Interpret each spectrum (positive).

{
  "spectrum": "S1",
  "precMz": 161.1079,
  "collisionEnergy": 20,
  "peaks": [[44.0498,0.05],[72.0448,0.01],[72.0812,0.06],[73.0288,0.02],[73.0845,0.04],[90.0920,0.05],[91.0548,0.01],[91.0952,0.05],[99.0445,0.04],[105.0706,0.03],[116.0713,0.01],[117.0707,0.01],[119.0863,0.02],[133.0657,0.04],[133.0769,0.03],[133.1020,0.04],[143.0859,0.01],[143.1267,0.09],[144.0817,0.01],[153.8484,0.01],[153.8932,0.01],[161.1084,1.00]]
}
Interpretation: The ion is C10H13N2+.

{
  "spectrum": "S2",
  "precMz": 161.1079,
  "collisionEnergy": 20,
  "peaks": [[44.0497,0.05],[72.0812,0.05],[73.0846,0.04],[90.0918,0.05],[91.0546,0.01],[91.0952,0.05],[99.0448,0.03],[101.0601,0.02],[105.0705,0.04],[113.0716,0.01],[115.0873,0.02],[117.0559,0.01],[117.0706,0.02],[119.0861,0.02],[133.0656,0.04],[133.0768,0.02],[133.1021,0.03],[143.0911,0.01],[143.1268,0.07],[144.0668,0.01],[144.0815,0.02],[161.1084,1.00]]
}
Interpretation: The ion is C10H13N2+.

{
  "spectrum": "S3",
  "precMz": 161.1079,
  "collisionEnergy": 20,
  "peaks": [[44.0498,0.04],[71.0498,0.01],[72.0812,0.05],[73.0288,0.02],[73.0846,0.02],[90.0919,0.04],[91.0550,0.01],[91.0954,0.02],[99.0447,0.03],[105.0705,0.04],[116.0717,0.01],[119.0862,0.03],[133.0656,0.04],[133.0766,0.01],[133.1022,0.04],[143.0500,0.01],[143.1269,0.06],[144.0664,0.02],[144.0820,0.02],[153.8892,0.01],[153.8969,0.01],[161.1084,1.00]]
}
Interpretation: Tentative composition C10H13N2+.

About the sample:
MS platform: Thermo Orbitrap Exploris 480
Run details: material: feces; extract: 50% methanol, C18 solid phase extraction; clinical group: ME/CFS patient; chromatography: Reversed phase; CORTECS UPLC T3 (50 x 2.1mm, 1.6um); sample source: Fecal sample; condition: MECFS
Dataset: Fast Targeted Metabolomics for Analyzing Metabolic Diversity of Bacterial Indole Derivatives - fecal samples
